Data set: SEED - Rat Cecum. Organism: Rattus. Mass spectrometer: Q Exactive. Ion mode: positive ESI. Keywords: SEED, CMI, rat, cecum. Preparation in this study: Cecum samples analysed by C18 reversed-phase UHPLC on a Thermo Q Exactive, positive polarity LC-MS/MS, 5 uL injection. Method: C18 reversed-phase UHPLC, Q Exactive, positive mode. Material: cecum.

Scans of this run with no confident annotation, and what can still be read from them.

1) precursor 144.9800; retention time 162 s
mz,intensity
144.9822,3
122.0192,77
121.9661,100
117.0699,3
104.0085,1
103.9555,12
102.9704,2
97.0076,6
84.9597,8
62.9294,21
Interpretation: Reads as inorganic or metal-containing ion.

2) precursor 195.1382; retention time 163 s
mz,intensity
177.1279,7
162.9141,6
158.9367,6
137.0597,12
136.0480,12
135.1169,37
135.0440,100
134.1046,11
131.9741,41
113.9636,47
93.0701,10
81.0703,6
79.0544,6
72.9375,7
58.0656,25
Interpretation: Ion C12H19O2+, likely [M+H]+ of C12H18O2; structure open. Much of the strong signal is not assigned to this ion.

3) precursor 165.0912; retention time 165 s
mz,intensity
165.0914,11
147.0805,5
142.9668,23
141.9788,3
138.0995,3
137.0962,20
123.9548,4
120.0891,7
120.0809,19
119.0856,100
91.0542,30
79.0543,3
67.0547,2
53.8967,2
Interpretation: Neutral losses: CO to 137.0962, CH2O2 to 119.0856. Candidate ion formulas, none certain: C10H13O2+, score 0.91. If C10H13O2+: fragment formulas: 147.0805 C10H11O+, 137.0962 C9H13O+, 119.0856 C9H11+, 91.0542 C7H7+. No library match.

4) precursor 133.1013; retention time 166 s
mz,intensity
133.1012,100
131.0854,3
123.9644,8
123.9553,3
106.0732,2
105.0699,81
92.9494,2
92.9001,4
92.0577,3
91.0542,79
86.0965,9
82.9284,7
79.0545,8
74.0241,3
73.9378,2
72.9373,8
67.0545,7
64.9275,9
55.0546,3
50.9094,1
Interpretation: Neutral losses: C2H4 to 105.0699, C3H6 to 91.0542. Low-mass fragments fit 105.0699 C8H9+, 91.0542 C7H7+, 79.0545 C6H7+, 67.0545 C5H7+. No formula scored well. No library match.

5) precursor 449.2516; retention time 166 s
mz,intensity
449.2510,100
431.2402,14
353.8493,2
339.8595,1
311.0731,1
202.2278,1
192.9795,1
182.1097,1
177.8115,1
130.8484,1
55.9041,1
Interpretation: Best ion formula, uncertain: C23H38NaO7+. A better scan would help confirm this.
Fragment ions: 431.2402 C23H36NaO6+ (H2O lost); 449.2510 C23H38NaO7+ (precursor)

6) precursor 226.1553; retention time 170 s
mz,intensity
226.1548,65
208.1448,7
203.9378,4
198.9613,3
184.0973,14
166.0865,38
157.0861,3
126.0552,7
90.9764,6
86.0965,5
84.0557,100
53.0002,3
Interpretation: Ion C11H20N3O2+, likely [M+H]+ of C11H19N3O2; structure open. A better scan would help confirm this.
Fragment ions: 84.0557 C3H6N3+; 86.0965 C5H12N+; 126.0552 C6H8NO2+; 166.0865 C9H12NO2+ (C2H8N2 lost); 208.1448 C11H18N3O+ (H2O lost); 226.1548 C11H20N3O2+ (precursor)

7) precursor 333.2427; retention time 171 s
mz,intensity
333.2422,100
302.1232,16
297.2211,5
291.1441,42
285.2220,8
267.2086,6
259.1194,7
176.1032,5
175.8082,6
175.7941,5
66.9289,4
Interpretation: Ion formula C21H33O3+; adduct and structure open. A better scan would help confirm this.

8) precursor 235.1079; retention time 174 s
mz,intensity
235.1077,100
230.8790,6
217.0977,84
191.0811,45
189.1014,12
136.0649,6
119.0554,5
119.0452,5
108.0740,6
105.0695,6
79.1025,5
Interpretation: Tentatively 4-(2-hydroxyethyl)-6,7-dimethyl-1H-quinoxaline-2,3-dione, Cc1cc2[nH]c(=O)c(=O)n(CCO)c2cc1C (C12H14N2O3, [M+H]+).
Ranked candidates for C12H14N2O3 [M+H]+: 0.52 4-(2-hydroxyethyl)-6,7-dimethyl-1H-quinoxaline-2,3-dione, Cc1cc2[nH]c(=O)c(=O)n(CCO)c2cc1C; 0.48 something else
Fragment ions: 105.0695 C8H9+; 119.0452 C3H7N2O3+; 189.1014 C11H13N2O+ (CH2O2 lost); 191.0811 C10H11N2O2+ (C2H4O lost); 217.0977 C12H13N2O2+ (H2O lost); 235.1077 C12H15N2O3+ (precursor)

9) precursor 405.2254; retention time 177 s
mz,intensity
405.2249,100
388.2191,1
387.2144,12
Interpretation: Ion C21H34NaO6+, likely [M+Na]+ of C21H34O6; structure open.
Fragment ions: 387.2144 C21H32NaO5+ (H2O lost); 405.2249 C21H34NaO6+ (precursor)

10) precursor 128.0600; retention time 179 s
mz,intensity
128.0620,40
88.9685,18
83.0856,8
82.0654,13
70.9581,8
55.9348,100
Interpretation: Low-mass fragments fit 82.0654 C5H8N+. No formula scored well. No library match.

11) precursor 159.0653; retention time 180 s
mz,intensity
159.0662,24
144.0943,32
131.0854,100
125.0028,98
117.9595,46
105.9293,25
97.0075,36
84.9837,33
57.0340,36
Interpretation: Best ion formula, uncertain: C7H11O4+. A better scan would help confirm this.

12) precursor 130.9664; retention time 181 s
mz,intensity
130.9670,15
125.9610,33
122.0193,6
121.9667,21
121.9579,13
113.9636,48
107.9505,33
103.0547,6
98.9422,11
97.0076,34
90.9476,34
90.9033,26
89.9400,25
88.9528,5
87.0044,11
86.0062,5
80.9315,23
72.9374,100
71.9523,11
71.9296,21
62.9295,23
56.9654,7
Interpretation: Reads as inorganic or metal-containing ion.

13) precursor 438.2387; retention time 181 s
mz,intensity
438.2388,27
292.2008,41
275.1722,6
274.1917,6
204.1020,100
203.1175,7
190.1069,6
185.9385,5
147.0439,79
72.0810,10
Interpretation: Tentatively Dicoumaroyl Spermidine, O=C(C=Cc1ccc(O)cc1)NCCCCNCCCNC(=O)C=Cc1ccc(O)cc1 (C25H31N3O4, [M+H]+).
Ranked candidates for C25H31N3O4 [M+H]+: 0.52 Dicoumaroyl Spermidine, O=C(C=Cc1ccc(O)cc1)NCCCCNCCCNC(=O)C=Cc1ccc(O)cc1; 0.09 O=C1CC(c2ccc(O)cc2)NCCCN(C(=O)C=Cc2ccc(O)cc2)CCCCN1; 0.03 O=C1CC(c2ccc(O)cc2)NCCCCN(C(=O)C=Cc2ccc(O)cc2)CCCN1 (in silico); 0.36 something else
Fragment ions: 72.0810 C4H10N+; 147.0439 C9H7O2+; 190.1069 C8H16NO4+; 203.1175 C12H15N2O+; 204.1020 C12H14NO2+; 274.1917 C16H24N3O+; 438.2388 C25H32N3O4+ (precursor)

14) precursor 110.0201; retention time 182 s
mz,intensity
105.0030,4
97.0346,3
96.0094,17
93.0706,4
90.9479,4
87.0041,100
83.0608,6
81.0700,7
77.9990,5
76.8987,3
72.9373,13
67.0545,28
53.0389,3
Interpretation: Likely magnesium adduct ion: MgC2H4N3O+. A better scan would help confirm this.

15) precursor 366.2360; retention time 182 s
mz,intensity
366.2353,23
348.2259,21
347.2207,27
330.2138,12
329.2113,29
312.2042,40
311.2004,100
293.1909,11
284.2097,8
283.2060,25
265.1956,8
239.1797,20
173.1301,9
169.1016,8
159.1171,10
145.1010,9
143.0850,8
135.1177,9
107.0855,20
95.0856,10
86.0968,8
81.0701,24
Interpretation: Ion formula C17H33N3NaO4+; adduct and structure open. A better scan would help confirm this.
